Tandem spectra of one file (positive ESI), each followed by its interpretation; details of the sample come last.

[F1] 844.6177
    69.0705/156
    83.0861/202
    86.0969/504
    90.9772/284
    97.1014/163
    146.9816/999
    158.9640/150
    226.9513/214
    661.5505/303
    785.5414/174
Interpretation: Small ions: 97.1014 C7H13+, 86.0969 C5H12N+, 83.0861 C6H11+, 69.0705 C5H9+. Elutes at 4342 s.

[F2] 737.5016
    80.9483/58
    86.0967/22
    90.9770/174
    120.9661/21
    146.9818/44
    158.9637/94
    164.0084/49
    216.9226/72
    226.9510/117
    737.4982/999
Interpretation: Small ions: 86.0967 C5H12N+. Elutes at 4342 s.

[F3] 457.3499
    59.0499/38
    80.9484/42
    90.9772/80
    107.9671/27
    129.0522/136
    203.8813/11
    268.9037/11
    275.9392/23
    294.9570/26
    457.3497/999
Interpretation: Small ions: 59.0499 C3H7O+. Elutes at 4342 s.

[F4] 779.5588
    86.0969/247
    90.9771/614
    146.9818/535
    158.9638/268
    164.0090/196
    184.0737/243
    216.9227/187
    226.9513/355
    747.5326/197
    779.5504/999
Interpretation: Small ions: 86.0969 C5H12N+. Elutes at 4342 s.

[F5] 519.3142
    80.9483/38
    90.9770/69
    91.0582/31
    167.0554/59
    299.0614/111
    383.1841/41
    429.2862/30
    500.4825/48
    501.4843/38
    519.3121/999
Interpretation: Unknown. Elutes at 4343 s.

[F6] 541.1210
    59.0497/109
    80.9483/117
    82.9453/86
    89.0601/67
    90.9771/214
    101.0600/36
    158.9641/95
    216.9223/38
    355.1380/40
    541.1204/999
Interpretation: Small ions: 101.0600 C5H9O2+, 89.0601 C4H9O2+, 59.0497 C3H7O+. Commonly read as 89.0601 (polyethylene glycol unit), though other structures fit. Elutes at 4343 s.

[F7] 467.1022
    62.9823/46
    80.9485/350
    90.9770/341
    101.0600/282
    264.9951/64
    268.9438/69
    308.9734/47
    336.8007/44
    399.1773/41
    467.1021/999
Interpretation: Likely inorganic or metal-containing ion. Elutes at 4344 s.

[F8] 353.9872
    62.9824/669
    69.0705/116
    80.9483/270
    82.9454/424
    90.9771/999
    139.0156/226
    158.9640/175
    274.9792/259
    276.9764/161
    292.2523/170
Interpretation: Likely inorganic or metal-containing ion. Elutes at 4344 s.

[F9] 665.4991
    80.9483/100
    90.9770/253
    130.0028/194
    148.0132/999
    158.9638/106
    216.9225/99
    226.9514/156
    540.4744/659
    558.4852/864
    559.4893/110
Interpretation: Tentative composition C36H71N2NaO5P+. Another ion of the same compound would help confirm this. Elutes at 4345 s.

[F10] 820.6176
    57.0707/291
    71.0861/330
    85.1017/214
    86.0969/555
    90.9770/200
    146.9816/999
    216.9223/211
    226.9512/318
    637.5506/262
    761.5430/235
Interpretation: Fragments: 146.9816 C2H5NaO4P+, 86.0969 C5H12N+. Tentatively the lipid PC O-38:3 (C46H88NO7P, [M+Na]+). Elutes at 4345 s.

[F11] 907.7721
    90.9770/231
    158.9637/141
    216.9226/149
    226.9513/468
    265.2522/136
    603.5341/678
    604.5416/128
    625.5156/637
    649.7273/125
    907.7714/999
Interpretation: C57H104NaO6+; most likely C57H104O6 as [M+Na]+. No structure assigned. Elutes at 4346 s.

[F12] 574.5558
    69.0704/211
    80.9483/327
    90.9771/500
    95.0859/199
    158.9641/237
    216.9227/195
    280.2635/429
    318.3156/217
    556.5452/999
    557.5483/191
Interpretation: Tentative composition C38H72NO2+. Elutes at 4346 s.

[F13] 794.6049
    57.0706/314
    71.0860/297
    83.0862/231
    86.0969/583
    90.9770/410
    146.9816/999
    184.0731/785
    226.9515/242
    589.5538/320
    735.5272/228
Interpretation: Small ions: 86.0969 C5H12N+, 83.0862 C6H11+, 71.0860 C5H11+, 57.0706 C4H9+. Elutes at 4347 s.

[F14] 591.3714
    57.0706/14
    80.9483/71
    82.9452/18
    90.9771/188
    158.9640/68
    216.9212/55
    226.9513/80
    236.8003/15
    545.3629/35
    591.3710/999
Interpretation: Small ions: 57.0706 C4H9+. Elutes at 4347 s.

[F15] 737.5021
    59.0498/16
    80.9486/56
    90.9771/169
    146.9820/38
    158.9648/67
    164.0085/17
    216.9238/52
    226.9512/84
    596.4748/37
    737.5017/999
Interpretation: Small ions: 59.0498 C3H7O+. Elutes at 4348 s.

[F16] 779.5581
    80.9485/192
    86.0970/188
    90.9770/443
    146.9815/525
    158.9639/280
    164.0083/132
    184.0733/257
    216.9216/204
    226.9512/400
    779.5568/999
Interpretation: Small ions: 86.0970 C5H12N+. Elutes at 4348 s.

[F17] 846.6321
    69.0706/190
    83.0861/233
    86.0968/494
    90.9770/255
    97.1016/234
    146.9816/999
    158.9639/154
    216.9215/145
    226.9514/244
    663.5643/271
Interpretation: Small ions: 97.1016 C7H13+, 86.0968 C5H12N+, 83.0861 C6H11+, 69.0706 C5H9+. Elutes at 4349 s.

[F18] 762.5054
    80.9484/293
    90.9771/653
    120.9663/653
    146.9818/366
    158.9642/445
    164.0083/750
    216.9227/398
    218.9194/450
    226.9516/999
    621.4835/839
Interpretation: Fragment formulas: 164.0083 C2H8NNaO4P+, 146.9818 C2H5NaO4P+. Tentative composition C41H74NNaO8P+. Much of the strong signal is not assigned to this ion. Elutes at 4350 s.

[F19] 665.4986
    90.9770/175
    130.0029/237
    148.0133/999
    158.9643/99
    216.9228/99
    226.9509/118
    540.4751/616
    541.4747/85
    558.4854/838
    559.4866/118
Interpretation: Tentative composition C36H71N2NaO5P+. Another ion of the same compound would help confirm this. Elutes at 4350 s.

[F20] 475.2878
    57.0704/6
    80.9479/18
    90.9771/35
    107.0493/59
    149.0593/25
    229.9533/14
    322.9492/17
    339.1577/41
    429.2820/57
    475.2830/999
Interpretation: Small ions: 107.0493 C7H7O+, 57.0704 C4H9+. Elutes at 4351 s.

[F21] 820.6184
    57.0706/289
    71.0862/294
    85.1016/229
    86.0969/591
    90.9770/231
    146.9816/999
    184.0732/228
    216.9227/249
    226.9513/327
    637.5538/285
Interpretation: Tentatively the lipid PC O-38:3 (C46H88NO7P, [M+Na]+). Elutes at 4351 s.

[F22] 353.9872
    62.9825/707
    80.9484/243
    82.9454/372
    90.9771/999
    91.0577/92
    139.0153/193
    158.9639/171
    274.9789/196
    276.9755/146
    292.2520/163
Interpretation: Likely inorganic or metal-containing ion. Elutes at 4351 s.

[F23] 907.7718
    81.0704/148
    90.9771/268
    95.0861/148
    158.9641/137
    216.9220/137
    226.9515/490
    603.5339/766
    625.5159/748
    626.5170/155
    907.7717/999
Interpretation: C57H104NaO6+; most likely C57H104O6 as [M+Na]+. No structure assigned. Elutes at 4351 s.

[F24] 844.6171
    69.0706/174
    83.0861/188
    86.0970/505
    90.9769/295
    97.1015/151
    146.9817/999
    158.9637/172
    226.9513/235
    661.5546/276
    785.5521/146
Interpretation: Small ions: 97.1015 C7H13+, 86.0970 C5H12N+, 83.0861 C6H11+, 69.0706 C5H9+. Elutes at 4351 s.

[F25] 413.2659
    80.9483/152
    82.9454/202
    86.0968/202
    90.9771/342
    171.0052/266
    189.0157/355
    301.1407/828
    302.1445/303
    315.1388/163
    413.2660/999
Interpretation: Small ions: 86.0968 C5H12N+. Elutes at 4353 s.

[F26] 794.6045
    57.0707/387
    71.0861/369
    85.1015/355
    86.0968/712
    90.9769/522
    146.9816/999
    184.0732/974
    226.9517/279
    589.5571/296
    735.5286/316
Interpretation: Small ions: 86.0968 C5H12N+, 85.1015 C6H13+, 71.0861 C5H11+. Elutes at 4353 s.

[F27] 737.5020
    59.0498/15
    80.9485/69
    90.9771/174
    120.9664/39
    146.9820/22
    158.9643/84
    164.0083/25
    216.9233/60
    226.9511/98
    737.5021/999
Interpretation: Small ions: 59.0498 C3H7O+. Elutes at 4354 s.

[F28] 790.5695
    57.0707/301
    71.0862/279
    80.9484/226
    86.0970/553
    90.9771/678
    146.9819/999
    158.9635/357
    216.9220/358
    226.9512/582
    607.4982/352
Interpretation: Small ions: 86.0970 C5H12N+, 71.0862 C5H11+. Elutes at 4354 s.

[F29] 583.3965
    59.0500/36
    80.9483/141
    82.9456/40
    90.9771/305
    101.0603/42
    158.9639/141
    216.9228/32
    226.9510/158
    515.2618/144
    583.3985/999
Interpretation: Small ions: 101.0603 C5H9O2+. Elutes at 4354 s.

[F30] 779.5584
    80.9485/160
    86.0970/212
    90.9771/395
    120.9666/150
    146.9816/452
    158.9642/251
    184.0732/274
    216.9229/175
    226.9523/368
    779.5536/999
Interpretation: Small ions: 86.0970 C5H12N+. Elutes at 4355 s.

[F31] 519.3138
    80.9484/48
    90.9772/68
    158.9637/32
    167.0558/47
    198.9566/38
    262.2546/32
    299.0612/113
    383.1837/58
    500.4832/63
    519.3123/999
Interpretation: Not annotated. Elutes at 4355 s.

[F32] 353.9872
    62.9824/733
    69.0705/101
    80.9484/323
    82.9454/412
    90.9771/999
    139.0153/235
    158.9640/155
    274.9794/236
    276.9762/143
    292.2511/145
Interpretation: Likely inorganic or metal-containing ion. Elutes at 4357 s.

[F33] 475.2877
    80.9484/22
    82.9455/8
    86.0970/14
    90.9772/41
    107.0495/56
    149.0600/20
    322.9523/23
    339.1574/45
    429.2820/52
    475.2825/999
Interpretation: Small ions: 107.0495 C7H7O+, 86.0970 C5H12N+. Commonly read as 86.0970 (leucine or isoleucine immonium), though other structures fit. Elutes at 4357 s.

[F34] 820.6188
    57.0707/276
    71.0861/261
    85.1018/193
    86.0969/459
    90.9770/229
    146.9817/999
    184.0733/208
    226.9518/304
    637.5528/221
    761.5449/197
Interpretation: Tentatively the lipid PC O-38:3 (C46H88NO7P, [M+Na]+). Elutes at 4358 s.

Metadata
Organism: Bathymodiolus childressi
Acquired on: Q Exactive
Study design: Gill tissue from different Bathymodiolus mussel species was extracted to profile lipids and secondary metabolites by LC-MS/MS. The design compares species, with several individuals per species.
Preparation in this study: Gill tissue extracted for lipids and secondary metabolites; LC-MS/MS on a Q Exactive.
Material: gill tissue
Data set: Bathymodiolus comp
